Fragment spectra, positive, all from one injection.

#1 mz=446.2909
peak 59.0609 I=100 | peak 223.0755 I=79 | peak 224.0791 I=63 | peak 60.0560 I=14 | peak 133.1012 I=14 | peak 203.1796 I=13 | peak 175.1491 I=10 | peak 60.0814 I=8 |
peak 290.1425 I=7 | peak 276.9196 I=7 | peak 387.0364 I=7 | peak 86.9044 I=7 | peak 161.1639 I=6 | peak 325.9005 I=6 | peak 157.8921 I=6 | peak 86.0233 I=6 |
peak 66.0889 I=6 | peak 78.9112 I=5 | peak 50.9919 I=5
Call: Small ions: 133.1012 C10H13+, 86.0233 C3H4NO2+, 60.0814 C3H10N+, 59.0609 C2H7N2+. No formula scored well. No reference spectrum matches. RT = 8.3 min

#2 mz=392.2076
peak 149.0235 I=100 <C8H5O3+> | peak 150.0271 I=16 | peak 57.0703 I=13 <C4H9+> | peak 71.0858 I=13 <C5H11+> | peak 167.0344 I=12 <C8H7O4+> | peak 187.0389 I=5 <C11H7O3+> | peak 357.3527 I=4 | peak 387.6747 I=4 |
peak 85.9632 I=4 | peak 268.9229 I=3 | peak 173.0967 I=3 | peak 277.0112 I=3
Call: Ion formula probably C21H30NO6+. The call may need more than this one scan. (p = 0.52). RT = 8.0 min

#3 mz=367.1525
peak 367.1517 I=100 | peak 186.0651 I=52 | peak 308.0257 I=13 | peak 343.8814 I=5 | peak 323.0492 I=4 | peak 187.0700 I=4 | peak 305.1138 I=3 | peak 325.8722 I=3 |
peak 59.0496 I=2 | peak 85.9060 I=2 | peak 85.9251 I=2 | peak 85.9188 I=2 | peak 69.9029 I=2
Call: Candidate ion formulas, none certain: C15H28O8P+, score 0.10. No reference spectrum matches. RT = 8.8 min

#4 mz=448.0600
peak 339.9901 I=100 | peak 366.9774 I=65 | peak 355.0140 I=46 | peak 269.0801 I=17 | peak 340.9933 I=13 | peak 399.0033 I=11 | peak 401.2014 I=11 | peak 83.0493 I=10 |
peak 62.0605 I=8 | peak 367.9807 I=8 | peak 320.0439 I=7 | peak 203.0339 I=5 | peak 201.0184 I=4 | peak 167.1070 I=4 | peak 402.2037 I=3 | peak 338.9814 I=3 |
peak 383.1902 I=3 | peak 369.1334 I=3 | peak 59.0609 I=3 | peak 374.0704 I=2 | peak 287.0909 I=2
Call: Small ions: 83.0493 C5H7O+, 62.0605 C2H8NO+. No formula scored well. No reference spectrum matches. RT = 8.4 min

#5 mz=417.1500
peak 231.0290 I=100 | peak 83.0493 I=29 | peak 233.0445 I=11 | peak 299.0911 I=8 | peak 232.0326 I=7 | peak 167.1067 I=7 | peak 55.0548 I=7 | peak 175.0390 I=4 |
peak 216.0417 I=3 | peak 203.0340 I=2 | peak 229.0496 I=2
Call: Small ions: 83.0493 C5H7O+, 55.0548 C4H7+. No formula scored well. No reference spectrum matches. RT = 8.8 min

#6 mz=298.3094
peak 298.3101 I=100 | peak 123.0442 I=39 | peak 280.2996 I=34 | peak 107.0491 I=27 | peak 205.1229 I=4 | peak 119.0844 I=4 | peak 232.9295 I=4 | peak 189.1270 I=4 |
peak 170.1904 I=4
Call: Mass differences fit H2O to 280.2996. Small ions: 170.1904 C11H24N+. No formula scored well. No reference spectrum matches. RT = 7.9 min

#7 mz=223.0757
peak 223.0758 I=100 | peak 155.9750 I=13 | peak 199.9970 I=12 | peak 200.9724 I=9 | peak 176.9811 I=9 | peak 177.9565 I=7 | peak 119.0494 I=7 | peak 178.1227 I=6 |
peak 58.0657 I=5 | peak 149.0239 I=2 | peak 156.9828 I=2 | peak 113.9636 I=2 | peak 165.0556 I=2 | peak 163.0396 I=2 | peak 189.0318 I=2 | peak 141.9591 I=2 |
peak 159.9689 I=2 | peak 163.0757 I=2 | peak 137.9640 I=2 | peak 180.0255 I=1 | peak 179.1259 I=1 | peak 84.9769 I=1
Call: Likely metal adduct ion. (p = 0.56). RT = 8.5 min

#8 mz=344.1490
peak 163.0392 I=100 <C9H7O3+ (C10H15NO2 lost)> | peak 137.0599 I=55 <C8H9O2+> | peak 119.0857 I=18 <C9H11+> | peak 91.0543 I=16 <C7H7+> | peak 147.0807 I=14 <C10H11O+ (C9H11NO4 lost)> | peak 109.1012 I=10 <C8H13+> | peak 164.0427 I=7 | peak 327.1234 I=7 <C19H19O5+ (NH3 lost)> |
peak 105.0336 I=5 <C7H5O+> | peak 165.0911 I=5 <C10H13O2+ (C9H9NO3 lost)> | peak 335.0807 I=4 | peak 97.0288 I=2 | peak 93.0700 I=2 | peak 133.0859 I=2 | peak 95.0854 I=2
Call: Tentatively CC(=CCOc1ccc2ccc(=O)oc2c1)CC1C=C(C)C(=O)O1 (C19H18O5, [M+NH4]+). (p = 0.56). RT = 8.2 min.
Possible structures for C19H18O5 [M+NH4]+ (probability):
- 0.56 CC(=CCOc1ccc2ccc(=O)oc2c1)CC1C=C(C)C(=O)O1
- 0.16 Geiparvarin, CC(=CCOc1ccc2ccc(=O)oc2c1)C1=CC(=O)C(C)(C)O1
- 0.05 CC(=CCOc1ccc2ccc(=O)oc2c1)C(=O)C#CC(C)(C)O
- 0.23 not listed

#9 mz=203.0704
peak 203.0702 I=100 <C12H11O3+ (precursor)> | peak 175.0390 I=65 <C10H7O3+ (C2H4 lost)> | peak 84.9598 I=16 | peak 189.0314 I=15 | peak 180.9840 I=4 | peak 139.9825 I=4 | peak 176.0429 I=4 | peak 56.9654 I=3 |
peak 161.0954 I=3 | peak 162.0078 I=3 | peak 91.1202 I=2 | peak 105.0695 I=2 | peak 138.9864 I=2
Call: Ion formula probably C12H11O3+. May be an in-source fragment. (p = 0.70). RT = 8.5 min

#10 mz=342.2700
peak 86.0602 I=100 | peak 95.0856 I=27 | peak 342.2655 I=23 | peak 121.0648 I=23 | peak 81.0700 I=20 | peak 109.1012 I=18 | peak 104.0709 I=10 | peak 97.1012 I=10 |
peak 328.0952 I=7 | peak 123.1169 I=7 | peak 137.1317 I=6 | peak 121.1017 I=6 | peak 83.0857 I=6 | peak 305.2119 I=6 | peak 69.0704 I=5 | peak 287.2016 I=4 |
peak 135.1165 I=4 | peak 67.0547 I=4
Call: Small ions: 137.1317 C10H17+, 123.1169 C9H15+, 121.1017 C9H13+, 109.1012 C8H13+, 104.0709 C4H10NO2+, 97.1012 C7H13+, 95.0856 C7H11+, 86.0602 C4H8NO+, 83.0857 C6H11+, 81.0700 C6H9+, 69.0704 C5H9+. No formula scored well. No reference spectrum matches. RT = 8.2 min

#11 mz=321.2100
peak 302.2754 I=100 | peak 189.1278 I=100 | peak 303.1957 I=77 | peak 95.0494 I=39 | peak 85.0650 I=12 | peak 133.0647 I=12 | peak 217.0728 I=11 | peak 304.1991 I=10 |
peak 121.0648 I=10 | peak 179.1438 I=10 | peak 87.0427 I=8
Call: Small ions: 95.0494 C6H7O+, 85.0650 C5H9O+. No formula scored well. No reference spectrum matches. RT = 7.9 min

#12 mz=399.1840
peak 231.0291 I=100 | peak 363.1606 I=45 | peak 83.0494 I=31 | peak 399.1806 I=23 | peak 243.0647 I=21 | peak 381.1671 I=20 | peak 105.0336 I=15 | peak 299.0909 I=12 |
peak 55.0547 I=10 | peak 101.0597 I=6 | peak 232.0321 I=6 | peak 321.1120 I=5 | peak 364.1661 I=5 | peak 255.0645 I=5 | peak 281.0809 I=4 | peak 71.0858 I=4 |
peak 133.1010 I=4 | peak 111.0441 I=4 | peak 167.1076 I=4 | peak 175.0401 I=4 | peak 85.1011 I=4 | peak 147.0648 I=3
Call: Small ions: 83.0494 C5H7O+, 55.0547 C4H7+. No formula scored well. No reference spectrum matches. RT = 8.8 min

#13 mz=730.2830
peak 163.0390 I=100 <C9H7O3+> | peak 269.0806 I=79 <C16H13O4+> | peak 409.1281 I=61 <C23H21O7+> | peak 83.0493 I=45 <C5H7O+> | peak 327.1224 I=43 <C19H19O5+> | peak 369.1346 I=40 <C21H21O6+> | peak 201.0177 I=18 | peak 203.0343 I=10 <C11H7O4+> |
peak 91.0545 I=10 <C7H7+> | peak 119.0859 I=9 <C9H11+> | peak 241.0865 I=8 <C15H13O3+> | peak 287.0910 I=8 <C16H15O5+> | peak 55.0550 I=8 <C4H7+> | peak 270.0820 I=7 | peak 147.0813 I=6 <C10H11O+> | peak 660.9749 I=6 |
peak 257.7944 I=5 | peak 167.1068 I=5 <C10H15O2+> | peak 136.9268 I=5 | peak 110.9231 I=4 | peak 64.0746 I=4
Call: Ion formula probably C40H44NO12+. Another ion of the same compound would help confirm this. (p = 0.51). RT = 8.3 min

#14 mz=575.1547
peak 575.1573 I=100 <C31H27O11+ (precursor)> | peak 517.1141 I=37 <C28H21O10+ (C3H6O lost)> | peak 502.0919 I=21 <C27H18O10+•> | peak 491.1326 I=10 <C27H23O9+ (C4H4O2 lost)> | peak 89.0598 I=9 <C4H9O2+> | peak 55.9016 I=6 | peak 64.0095 I=5
Call: Likely formula C31H26O11 ([M+H]+, ion C31H27O11+). A better scan would help confirm this. (p = 0.88). RT = 8.3 min.
Possible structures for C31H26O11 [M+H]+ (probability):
- 0.14 Aurasperone F, COc1cc(OC)c2c(O)c3c(=O)cc(C)oc3c(-c3c(O)cc4cc5c(c(O)c4c3OC)C(=O)CC(C)(O)O5)c2c1
- 0.07 COc1cc(OC)c2c(O)c3c(c(-c4c(O)cc5cc(O)c6c(=O)cc(C)oc6c5c4OC)c2c1)OC(C)(O)CC3=O
- 0.05 Nigerasperone C, COc1cc(OC)c2c(O)c3c(c(-c4c(OC)c5c(O)c6c(O)cc(C)oc6cc5cc4=O)c2c1)OC(C)(O)CC3=O
- 0.74 not listed

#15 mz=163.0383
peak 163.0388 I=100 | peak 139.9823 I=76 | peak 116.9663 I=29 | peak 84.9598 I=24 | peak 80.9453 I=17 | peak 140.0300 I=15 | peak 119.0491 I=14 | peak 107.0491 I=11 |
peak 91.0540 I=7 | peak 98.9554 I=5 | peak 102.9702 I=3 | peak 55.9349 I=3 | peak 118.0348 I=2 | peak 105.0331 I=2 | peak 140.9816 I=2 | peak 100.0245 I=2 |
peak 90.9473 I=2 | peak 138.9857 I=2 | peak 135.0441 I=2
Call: Ion formula probably C9H7O3+. Some main peaks are unassigned, so the spectrum may be mixed. RT = 8.2 min

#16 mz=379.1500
peak 379.1521 I=100 <C21H24NaO5+ (precursor)> | peak 137.0602 I=29 <C8H9O2+> | peak 123.0442 I=9 <C7H7O2+> | peak 107.0494 I=8 <C7H7O+> | peak 338.1797 I=6 | peak 77.8994 I=6 | peak 202.1312 I=5 | peak 70.9561 I=5
Call: Ion formula probably C21H24NaO5+. A better scan would help confirm this. (p = 0.74). RT = 8.3 min.
Possible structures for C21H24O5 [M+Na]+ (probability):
- 0.28 Gingerenone A, COc1cc(CCC=CC(=O)CCc2ccc(O)c(OC)c2)ccc1O
- 0.03 COc1ccc(CC2CCC(=O)C2Cc2ccc(O)c(O)c2)cc1OC
- 0.69 not listed

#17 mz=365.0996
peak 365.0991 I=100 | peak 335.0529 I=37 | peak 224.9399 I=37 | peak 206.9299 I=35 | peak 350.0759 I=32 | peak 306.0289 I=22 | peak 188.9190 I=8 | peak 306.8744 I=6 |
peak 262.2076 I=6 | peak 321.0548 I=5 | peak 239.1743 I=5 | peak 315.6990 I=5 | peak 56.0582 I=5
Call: Likely formula C19H18O6 ([M+Na]+, ion C19H18NaO6+). RT = 8.7 min

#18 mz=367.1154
peak 267.0623 I=100 <C14H12NaO4+ (C5H8O2 lost)> | peak 367.1152 I=55 <C19H20NaO6+ (precursor)> | peak 327.1222 I=22 | peak 203.0710 I=14 <C12H11O3+ (C7H9NaO3 lost)> | peak 343.8821 I=6 | peak 268.0658 I=6 | peak 285.0728 I=5 <C14H14NaO5+ (C5H6O lost)> | peak 335.0907 I=5 <C18H16NaO5+ (CH4O lost)> |
peak 123.0413 I=5 <C5H8NaO2+> | peak 59.0495 I=4 <C3H7O+> | peak 163.0386 I=4 | peak 315.8849 I=4 | peak 140.1871 I=4 | peak 320.0646 I=3 | peak 89.0376 I=3
Call: Likely formula C19H20O6 ([M+Na]+, ion C19H20NaO6+). Likely class: Coumarins and derivatives. (p = 0.92). RT = 8.5 min.
Possible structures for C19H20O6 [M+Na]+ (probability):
- 0.23 Lasepitin, CC=C(C)C(=O)OC1c2c(ccc3ccc(=O)oc23)OC(C)(C)C1O
- 0.05 Isolaserpitin, CC=C(C)C(=O)OC1C(O)c2c(ccc3ccc(=O)oc23)OC1(C)C
- 0.72 not listed

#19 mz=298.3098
peak 298.3102 I=100 <C19H40NO+ (precursor)> | peak 280.2997 I=34 <C19H38N+ (H2O lost)> | peak 88.0217 I=19 | peak 231.0288 I=12 | peak 281.3042 I=3 | peak 163.0394 I=3 | peak 170.1913 I=2 <C11H24N+ (C8H16O lost)> | peak 196.9476 I=2 |
peak 233.9789 I=2 | peak 167.1177 I=2 | peak 215.0344 I=1 | peak 119.0858 I=1 | peak 175.0393 I=1 | peak 58.9045 I=1 | peak 57.9485 I=1
Call: Ion formula probably C19H40NO+. A better scan would help confirm this. (p = 0.79). RT = 8.8 min

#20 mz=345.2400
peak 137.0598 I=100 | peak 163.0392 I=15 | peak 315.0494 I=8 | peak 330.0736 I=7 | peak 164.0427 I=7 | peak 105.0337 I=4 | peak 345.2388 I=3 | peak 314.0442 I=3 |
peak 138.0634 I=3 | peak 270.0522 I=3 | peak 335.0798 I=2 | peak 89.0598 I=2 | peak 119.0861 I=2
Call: Candidate ion formulas, none certain: C17H33N2O5+, score 0.14. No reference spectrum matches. RT = 8.1 min

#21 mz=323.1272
peak 323.1274 I=100 <C20H19O4+ (precursor)> | peak 267.0651 I=73 <C16H11O4+ (C4H8 lost)> | peak 283.0941 I=21 | peak 268.0698 I=11 | peak 206.9290 I=11 | peak 224.9387 I=10 | peak 121.0648 I=5 <C8H9O+> | peak 167.0339 I=4 <C8H7O4+ (C12H12 lost)> |
peak 188.9185 I=3 | peak 155.8752 I=3 | peak 301.9478 I=3 | peak 128.1451 I=3 | peak 88.0199 I=3 | peak 51.9390 I=3 | peak 178.1517 I=2 | peak 212.1926 I=2 |
peak 98.9503 I=2 | peak 143.8966 I=2
Call: Ion formula probably C20H19O4+. (p = 0.78). RT = 8.1 min

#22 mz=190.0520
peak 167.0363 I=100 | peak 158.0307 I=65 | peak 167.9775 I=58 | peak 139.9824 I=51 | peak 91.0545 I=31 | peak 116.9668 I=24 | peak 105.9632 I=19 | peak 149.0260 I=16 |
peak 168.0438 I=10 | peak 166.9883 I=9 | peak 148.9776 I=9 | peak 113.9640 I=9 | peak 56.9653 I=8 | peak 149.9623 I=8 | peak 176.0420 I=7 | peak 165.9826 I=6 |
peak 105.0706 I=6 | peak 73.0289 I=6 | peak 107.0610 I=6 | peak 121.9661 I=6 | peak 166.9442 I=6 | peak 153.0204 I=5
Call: Small ions: 91.0545 C7H7+, 73.0289 C3H5O2+. Commonly read as 91.0545 (benzyl or tropylium), though other structures fit. No formula scored well. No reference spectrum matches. RT = 8.0 min

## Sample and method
Acquired on: Q-Exactive plus
Material: NIH standard mixture
Run type: standard
Dose: concentration level 2
Method: MS1 resolution 17K, TOP4
Project: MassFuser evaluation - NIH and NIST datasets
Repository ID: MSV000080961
